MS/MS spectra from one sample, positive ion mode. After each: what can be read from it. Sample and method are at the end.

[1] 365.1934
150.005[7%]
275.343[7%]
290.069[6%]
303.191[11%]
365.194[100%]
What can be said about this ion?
Ion formula probably C18H30NaO6+. It comes off at 4.2 min.

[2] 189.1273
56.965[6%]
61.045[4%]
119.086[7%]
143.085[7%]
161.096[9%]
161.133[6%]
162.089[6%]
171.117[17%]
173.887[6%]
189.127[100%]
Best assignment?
Likely formula C13H16O ([M+H]+, ion C13H17O+). (p = 0.78). It comes off at 4.2 min.
Candidates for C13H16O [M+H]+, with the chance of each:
- 1-(4-prop-1-en-2-ylcyclohexen-1-yl)buta-2,3-dien-1-one, C=C=CC(=O)C1=CCC(C(=C)C)CC1 (6%)
- 8,11-dimethyltricyclo[5.2.2.01,5]undeca-3,10-dien-9-one, CC1=CC23CC=CC2CC1C(C)C3=O (5%)
- 2,5,8-trimethyl-3,4-dihydro-2H-naphthalen-1-one, Cc1ccc(C)c2c1CCC(C)C2=O (3%)
- not listed (86%)
Peak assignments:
- m/z 189.127 C13H17O+ precursor
- m/z 171.117 C13H15+ (H2O lost)
- m/z 161.133 C12H17+ (CO lost)
- m/z 161.096 C11H13O+ (C2H4 lost)
- m/z 143.085 C11H11+ (C2H6O lost)
- m/z 119.086 C9H11+ (C4H6O lost)

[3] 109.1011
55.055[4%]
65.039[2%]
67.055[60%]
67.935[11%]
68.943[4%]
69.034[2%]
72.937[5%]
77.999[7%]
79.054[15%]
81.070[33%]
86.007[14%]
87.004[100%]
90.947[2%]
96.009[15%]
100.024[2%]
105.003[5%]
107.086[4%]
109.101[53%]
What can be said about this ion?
The ion is C8H13+. It comes off at 4.2 min.

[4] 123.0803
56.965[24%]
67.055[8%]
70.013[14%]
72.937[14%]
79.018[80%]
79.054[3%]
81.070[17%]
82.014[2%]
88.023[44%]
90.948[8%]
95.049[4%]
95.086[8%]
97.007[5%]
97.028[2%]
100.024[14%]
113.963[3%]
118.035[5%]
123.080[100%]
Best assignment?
Likely formula C8H10O ([M+H]+, ion C8H11O+). It comes off at 4.2 min.

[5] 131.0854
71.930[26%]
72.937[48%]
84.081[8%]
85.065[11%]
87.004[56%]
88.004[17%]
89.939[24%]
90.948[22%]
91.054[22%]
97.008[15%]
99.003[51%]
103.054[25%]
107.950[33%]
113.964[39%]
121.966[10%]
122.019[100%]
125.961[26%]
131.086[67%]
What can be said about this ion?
Ion formula probably C10H11+. Some main peaks are unassigned, so the spectrum may be mixed. It comes off at 4.3 min.

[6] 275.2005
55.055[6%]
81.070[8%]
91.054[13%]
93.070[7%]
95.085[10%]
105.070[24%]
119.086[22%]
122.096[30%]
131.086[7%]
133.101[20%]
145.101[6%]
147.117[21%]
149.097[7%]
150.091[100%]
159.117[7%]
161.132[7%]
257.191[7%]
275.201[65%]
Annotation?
The ion is C18H27O2+. It comes off at 4.4 min.

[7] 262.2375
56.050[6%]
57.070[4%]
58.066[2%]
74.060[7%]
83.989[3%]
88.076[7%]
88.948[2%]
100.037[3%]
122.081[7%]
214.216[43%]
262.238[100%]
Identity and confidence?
Tentatively N,N-bis(2-hydroxyethyl)decan-1-amine oxide, CCCCCCCCCC[N+]([O-])(CCO)CCO or a related isomer (C14H31NO3, [M+H]+). (p = 0.64). It comes off at 4.4 min.
Candidates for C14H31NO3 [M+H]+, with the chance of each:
- N,N-bis(2-hydroxyethyl)decan-1-amine oxide, CCCCCCCCCC[N+]([O-])(CCO)CCO (64%)
- not listed (36%)
Peak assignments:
- m/z 262.238 C14H32NO3+ precursor
- m/z 214.216 C13H28NO+ (CH4O2 lost)
- m/z 122.081 C4H12NO3+
- m/z 88.076 C4H10NO+
- m/z 74.060 C3H8NO+
- m/z 58.066 C3H8N+
- m/z 57.070 C4H9+
- m/z 56.050 C3H6N+

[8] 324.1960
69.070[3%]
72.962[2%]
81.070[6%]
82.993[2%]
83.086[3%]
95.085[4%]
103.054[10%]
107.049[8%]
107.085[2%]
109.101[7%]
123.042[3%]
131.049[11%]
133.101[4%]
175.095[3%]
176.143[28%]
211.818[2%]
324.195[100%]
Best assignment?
The ion is C21H26NO2+. This scan alone may not settle the call. (p = 0.96). It comes off at 4.4 min.
Peak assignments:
- m/z 324.195 C21H26NO2+ precursor
- m/z 176.143 C12H18N+
- m/z 133.101 C10H13+
- m/z 131.049 C9H7O+
- m/z 109.101 C8H13+
- m/z 107.085 C8H11+
- m/z 107.049 C7H7O+
- m/z 103.054 C8H7+
- m/z 95.085 C7H11+
- m/z 83.086 C6H11+
- m/z 81.070 C6H9+
- m/z 69.070 C5H9+

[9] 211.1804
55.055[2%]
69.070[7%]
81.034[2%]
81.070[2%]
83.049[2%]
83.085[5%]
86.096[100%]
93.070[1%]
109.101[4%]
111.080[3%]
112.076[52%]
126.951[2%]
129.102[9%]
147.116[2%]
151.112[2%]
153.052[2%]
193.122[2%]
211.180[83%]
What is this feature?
[M+H]+ of C12H22N2O, probably N-cyclohexylpiperidine-1-carboxamide, O=C(NC1CCCCC1)N1CCCCC1. (p = 0.72). It comes off at 4.4 min.
Candidates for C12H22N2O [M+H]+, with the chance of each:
- N-cyclohexylpiperidine-1-carboxamide, O=C(NC1CCCCC1)N1CCCCC1 (72%)
- not listed (28%)
Peak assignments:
- m/z 211.180 C12H23N2O+ precursor
- m/z 129.102 C6H13N2O+ (*NC(=O)N1CCCCC1)
- m/z 112.076 C6H10NO+ (*C(=O)N1CCCCC1)
- m/z 86.096 C5H12N+ (*N1CCCCC1)
- m/z 83.085 C6H11+ (*C1CCCCC1)
- m/z 69.070 C5H9+

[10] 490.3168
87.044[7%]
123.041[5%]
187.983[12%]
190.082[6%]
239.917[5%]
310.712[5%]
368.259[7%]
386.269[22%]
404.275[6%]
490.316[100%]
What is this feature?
Ion formula probably C28H44NO6+. This scan alone may not settle the call. It comes off at 4.5 min.

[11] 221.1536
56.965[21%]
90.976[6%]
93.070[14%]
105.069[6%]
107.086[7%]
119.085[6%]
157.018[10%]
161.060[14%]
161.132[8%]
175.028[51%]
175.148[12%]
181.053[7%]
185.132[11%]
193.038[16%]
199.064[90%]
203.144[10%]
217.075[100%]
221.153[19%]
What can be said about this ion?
Ion formula probably C14H21O2+. Some main peaks are unassigned, so the spectrum may be mixed. It comes off at 4.5 min.

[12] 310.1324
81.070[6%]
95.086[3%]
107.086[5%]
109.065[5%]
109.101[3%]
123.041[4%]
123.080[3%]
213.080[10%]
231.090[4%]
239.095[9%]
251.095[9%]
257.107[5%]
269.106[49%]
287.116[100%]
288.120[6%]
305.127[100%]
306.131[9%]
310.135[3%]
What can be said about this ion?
Low-mass fragments fit 107.086 C8H11+, 81.070 C6H9+. No formula scored well. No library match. It comes off at 4.5 min.

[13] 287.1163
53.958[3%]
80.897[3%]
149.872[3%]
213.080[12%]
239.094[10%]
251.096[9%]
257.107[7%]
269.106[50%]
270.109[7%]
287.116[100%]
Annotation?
Reads as metal adduct ion. (p = 0.66). It comes off at 4.5 min.

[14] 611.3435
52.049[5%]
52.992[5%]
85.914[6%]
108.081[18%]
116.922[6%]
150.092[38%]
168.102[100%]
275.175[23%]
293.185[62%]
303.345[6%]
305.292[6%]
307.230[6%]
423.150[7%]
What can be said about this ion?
Likely formula C33H46N4O7 ([M+H]+, ion C33H47N4O7+). This scan alone may not settle the call. (p = 0.79). It comes off at 4.5 min.
Peak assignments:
- m/z 293.185 C16H25N2O3+
- m/z 275.175 C16H23N2O2+
- m/z 168.102 C9H14NO2+
- m/z 150.092 C9H12NO+
- m/z 108.081 C7H10N+

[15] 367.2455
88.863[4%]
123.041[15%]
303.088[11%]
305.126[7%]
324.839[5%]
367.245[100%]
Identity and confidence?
Ion formula probably C19H36NaO5+. It comes off at 4.5 min.

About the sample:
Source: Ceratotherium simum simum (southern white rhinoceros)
Acquired on: Q Exactive
This injection: setting: zoo; sex: female; method: C18 reverse phase, positive ESI, Q Exactive; extract: methanol-water (1:1); material: feces; latitude and longitude as deposited: 32.88 N, 117.23 W; health: healthy
Title: SD Zoo - Rhino fecal samples 2019
